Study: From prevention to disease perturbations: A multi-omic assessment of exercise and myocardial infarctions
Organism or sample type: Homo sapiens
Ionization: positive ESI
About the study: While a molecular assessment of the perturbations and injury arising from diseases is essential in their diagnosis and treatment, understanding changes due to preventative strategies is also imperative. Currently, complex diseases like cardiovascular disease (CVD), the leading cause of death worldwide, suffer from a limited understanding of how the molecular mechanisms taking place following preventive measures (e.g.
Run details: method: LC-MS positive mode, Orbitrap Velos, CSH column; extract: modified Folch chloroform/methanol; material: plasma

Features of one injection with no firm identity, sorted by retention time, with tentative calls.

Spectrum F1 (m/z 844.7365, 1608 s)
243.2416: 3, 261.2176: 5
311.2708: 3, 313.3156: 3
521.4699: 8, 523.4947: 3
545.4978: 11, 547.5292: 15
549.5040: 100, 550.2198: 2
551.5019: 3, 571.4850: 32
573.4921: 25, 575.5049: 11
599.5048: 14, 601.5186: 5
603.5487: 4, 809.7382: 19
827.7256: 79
Tentative composition C53H98NO6+.

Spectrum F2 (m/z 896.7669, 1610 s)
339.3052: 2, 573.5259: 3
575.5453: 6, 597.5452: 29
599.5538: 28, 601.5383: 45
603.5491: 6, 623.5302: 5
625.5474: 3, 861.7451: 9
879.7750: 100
Tentative composition C57H102NO6+.

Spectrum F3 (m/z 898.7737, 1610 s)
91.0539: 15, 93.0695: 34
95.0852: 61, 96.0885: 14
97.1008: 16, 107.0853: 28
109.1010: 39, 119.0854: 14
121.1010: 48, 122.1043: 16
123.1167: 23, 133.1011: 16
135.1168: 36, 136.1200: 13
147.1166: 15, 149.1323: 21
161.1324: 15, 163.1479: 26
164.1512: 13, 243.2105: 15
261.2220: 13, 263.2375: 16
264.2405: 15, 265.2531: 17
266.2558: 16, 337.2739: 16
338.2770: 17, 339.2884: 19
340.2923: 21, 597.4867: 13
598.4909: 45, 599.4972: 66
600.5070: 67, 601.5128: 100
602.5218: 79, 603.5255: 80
Ion formula C57H102NO6+; adduct and structure open. What was isolated is the M+2 isotope of that ion.

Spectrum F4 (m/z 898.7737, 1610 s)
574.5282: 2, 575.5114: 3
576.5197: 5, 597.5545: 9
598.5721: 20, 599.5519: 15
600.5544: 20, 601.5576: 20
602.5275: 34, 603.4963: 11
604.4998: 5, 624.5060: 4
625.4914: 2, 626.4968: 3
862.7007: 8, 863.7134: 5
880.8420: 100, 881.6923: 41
Ion formula C57H102NO6+; adduct and structure open. What was isolated is the M+2 isotope of that ion.

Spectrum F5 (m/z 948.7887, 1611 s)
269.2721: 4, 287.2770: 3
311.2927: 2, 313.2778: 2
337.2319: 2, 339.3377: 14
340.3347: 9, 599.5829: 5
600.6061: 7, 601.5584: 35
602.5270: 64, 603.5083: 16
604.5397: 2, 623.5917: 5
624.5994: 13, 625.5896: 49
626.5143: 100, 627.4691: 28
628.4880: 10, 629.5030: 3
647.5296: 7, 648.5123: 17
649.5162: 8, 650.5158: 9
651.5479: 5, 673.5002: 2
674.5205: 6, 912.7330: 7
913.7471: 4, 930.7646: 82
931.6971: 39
Tentative composition C61H104NO6+. What was isolated is the M+2 isotope of that ion. (p = 0.79)

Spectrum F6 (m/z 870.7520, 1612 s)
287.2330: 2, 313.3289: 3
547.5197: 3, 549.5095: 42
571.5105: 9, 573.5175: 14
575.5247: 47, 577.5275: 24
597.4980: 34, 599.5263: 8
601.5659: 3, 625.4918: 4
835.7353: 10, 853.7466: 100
Tentative composition C55H100NO6+.

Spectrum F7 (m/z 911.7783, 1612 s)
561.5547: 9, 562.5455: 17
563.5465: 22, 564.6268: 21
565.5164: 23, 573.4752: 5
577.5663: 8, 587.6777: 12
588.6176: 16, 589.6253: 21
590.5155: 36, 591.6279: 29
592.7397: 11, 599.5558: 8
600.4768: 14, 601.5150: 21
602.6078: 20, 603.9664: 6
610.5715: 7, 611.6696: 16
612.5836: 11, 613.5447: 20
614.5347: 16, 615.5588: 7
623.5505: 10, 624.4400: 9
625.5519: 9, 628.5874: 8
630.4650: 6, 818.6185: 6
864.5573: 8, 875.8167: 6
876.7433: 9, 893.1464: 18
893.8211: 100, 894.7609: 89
Tentative composition C57H103N2O6+. Another ion of the same compound would help confirm this.

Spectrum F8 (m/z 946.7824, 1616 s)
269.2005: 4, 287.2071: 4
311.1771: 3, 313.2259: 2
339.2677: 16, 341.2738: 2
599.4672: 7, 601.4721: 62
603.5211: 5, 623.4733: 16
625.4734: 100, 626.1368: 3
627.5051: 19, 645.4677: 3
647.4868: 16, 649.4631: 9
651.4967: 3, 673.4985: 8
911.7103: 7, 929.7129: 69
Tentative composition C61H104NO6+.

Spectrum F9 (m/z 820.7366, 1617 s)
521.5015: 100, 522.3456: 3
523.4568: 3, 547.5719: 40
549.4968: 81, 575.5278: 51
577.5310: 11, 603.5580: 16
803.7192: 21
Tentative composition C51H98NO6+.

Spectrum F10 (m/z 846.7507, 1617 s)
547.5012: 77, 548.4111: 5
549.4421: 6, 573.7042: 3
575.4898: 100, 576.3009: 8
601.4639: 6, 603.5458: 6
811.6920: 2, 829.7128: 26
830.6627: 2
Tentative composition C53H100NO6+. This scan alone may not settle the call.

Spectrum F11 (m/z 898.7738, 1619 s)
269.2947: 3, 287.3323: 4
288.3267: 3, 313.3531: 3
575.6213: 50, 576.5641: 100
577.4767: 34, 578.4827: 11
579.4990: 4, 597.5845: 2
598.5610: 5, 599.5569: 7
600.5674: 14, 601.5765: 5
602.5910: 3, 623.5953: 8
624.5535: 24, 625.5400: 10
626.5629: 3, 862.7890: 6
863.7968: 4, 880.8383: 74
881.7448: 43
Tentative composition C57H102NO6+. What was isolated is the M+2 isotope of that ion. (p = 0.62)

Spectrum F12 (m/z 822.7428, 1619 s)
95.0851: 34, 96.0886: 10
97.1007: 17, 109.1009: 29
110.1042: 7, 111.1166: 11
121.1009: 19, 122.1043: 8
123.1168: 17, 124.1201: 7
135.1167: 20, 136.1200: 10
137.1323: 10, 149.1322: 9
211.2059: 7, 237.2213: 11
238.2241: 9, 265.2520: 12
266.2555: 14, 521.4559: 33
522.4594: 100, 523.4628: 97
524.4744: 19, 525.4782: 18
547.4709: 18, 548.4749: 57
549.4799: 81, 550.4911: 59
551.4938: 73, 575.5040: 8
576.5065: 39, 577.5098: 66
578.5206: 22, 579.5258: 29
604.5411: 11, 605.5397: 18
Ion formula C51H98NO6+; adduct and structure open. What was isolated is the M+2 isotope of that ion.

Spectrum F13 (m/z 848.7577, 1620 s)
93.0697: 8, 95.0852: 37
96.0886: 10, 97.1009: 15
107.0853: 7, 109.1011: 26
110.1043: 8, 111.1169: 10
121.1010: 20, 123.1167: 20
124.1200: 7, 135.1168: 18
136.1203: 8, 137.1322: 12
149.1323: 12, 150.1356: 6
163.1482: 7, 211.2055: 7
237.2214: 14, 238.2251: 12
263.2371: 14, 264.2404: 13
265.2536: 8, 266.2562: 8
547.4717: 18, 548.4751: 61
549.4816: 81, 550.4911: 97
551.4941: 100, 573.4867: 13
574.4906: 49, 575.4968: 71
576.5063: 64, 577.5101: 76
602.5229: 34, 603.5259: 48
Ion formula C53H100NO6+; adduct and structure open. What was isolated is the M+2 isotope of that ion.

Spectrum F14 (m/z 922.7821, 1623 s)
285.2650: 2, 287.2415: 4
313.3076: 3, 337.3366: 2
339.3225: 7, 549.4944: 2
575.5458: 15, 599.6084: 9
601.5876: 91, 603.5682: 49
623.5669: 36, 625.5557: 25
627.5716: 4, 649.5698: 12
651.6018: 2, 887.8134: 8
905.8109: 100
Tentative composition C59H104NO6+. This scan alone may not settle the call.

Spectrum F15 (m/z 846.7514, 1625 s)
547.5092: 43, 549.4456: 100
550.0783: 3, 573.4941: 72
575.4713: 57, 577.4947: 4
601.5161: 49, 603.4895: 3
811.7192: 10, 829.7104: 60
Ion formula C53H100NO6+; adduct and structure open.

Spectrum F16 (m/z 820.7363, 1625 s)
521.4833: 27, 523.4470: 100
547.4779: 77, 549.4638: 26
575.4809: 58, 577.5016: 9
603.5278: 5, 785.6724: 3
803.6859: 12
Tentative composition C51H98NO6+. This scan alone may not settle the call. Much of the strong signal is not assigned to this ion.
